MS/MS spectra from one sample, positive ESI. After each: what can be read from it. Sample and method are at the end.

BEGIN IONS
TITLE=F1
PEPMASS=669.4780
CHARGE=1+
89.060 15 C4H9O2+
133.086 8
255.231 100 C16H31O2+
256.235 20
END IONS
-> Tentative composition C34H69O12+. This ion alone may not settle the call. RT = 5.6 min

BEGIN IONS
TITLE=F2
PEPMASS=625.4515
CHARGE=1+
89.060 12 C4H9O2+
133.086 7
255.231 100 C16H31O2+
256.235 20
END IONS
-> Likely CCCCCCCCCCCCCC(=O)OCCOCCOCCOCCOCCOCCOCCOCCOCCO or a close isomer (C32H64O11, [M+H]+). RT = 5.6 min.
Chance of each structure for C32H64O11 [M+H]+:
- 0.72 CCCCCCCCCCCCCC(=O)OCCOCCOCCOCCOCCOCCOCCOCCOCCO
- 0.28 other

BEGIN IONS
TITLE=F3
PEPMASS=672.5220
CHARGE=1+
83.086 7 C6H11+
85.102 23 C6H13+
87.045 20 C4H7O2+
89.060 100 C4H9O2+
97.102 8 C7H13+
103.039 12 C4H7O3+
115.112 10 C7H15O+
117.091 20 C6H13O2+
133.086 60
173.153 14 C10H21O2+
177.112 20
255.232 54 C16H31O2+
256.235 34
257.238 12
END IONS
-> [M+NH4]+ of C34H70O11; a weak lead is CCCCCCCCCCCCCCOCCOCCOCCOCCOCCOCCOCCOCCOCCOCCO or something close to it. RT = 5.6 min

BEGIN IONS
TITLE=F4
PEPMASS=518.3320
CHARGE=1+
85.102 17 C6H13+
87.045 6 C4H7O2+
89.060 100 C4H9O2+
90.063 4
97.102 5 C7H13+
133.086 62
134.089 4
151.096 5 C6H15O4+
177.112 15
239.149 26 C10H23O6+
255.232 7 C16H31O2+
271.263 5 C17H35O2+
421.352 75 C23H49O6+ (H3NO3S lost)
422.355 24
END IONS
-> [M+NH4]+ of C23H48O9S; a weak lead is CCCCCCCCCCCCCOCCOCCOCCOCCOCCOS(=O)(=O)O or something close to it. Class: Organic sulfuric acids and derivatives. RT = 5.6 min.
Chance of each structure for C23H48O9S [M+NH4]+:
- 0.69 CCCCCCCCCCCCCOCCOCCOCCOCCOCCOS(=O)(=O)O
- 0.31 other

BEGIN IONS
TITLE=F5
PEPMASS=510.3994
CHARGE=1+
89.060 11 C4H9O2+
133.086 6
255.231 100 C16H31O2+
256.235 21
END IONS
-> [M+NH4]+ of C26H52O8; a weak lead is CCCCCCCCCCCCCC(=O)OCCOCCOCCOCCOCCOCCO or something close to it. RT = 5.7 min.
Chance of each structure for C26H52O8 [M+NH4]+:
- 0.58 CCCCCCCCCCCCCC(=O)OCCOCCOCCOCCOCCOCCO
- 0.42 other

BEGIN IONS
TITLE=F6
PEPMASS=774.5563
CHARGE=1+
87.045 5 C4H7O2+
89.060 24 C4H9O2+
133.086 16
177.112 5
255.232 100 C16H31O2+
256.235 17
END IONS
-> Likely CCCCCCCCCCCCCC(=O)OCCOCCOCCOCCOCCOCCOCCOCCOCCOCCOCCOCCO or a close isomer (C38H76O14, [M+NH4]+). RT = 5.7 min.
Chance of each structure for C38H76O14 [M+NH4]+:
- 0.71 CCCCCCCCCCCCCC(=O)OCCOCCOCCOCCOCCOCCOCCOCCOCCOCCOCCOCCO
- 0.29 other

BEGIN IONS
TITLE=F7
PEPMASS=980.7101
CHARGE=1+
85.102 15 C6H13+
87.045 19 C4H7O2+
89.060 100 C4H9O2+
90.063 4
97.102 5 C7H13+
117.091 13 C6H13O2+
131.070 5 C6H11O3+
133.086 55
175.096 4 C8H15O4+
177.112 19
285.279 4 C18H37O2+
END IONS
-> [M+NH4]+ of C48H98O18; a weak lead is CCCCCCCCCCCCCCOCCOCCOCCOCCOCCOCCOCCOCCOCCOCCOCCOCCOCCOCCOCCOCCOCCO or something close to it. RT = 5.7 min.
Chance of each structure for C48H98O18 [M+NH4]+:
- 0.30 CCCCCCCCCCCCCCOCCOCCOCCOCCOCCOCCOCCOCCOCCOCCOCCOCCOCCOCCOCCOCCOCCO
- 0.70 other

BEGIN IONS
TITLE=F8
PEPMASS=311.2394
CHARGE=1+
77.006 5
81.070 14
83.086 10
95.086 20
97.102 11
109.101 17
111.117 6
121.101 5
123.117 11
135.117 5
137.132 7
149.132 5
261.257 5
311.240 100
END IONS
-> Small ions: 149.132 C11H17+, 137.132 C10H17+, 135.117 C10H15+, 123.117 C9H15+, 121.101 C9H13+, 111.117 C8H15+, 109.101 C8H13+, 97.102 C7H13+, 95.086 C7H11+, 83.086 C6H11+, 81.070 C6H9+. Candidate ion formulas, none certain: C19H35OS+, score 0.24. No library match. RT = 5.7 min

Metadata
Organism or sample type: Homo sapiens
MS platform: Q Exactive
Preparation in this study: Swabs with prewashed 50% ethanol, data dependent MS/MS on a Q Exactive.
Extract: 50% ethanol swab
Material: skin or object surface swab
Dataset: MS Group 4 Person 4.1 through 4.4
Repository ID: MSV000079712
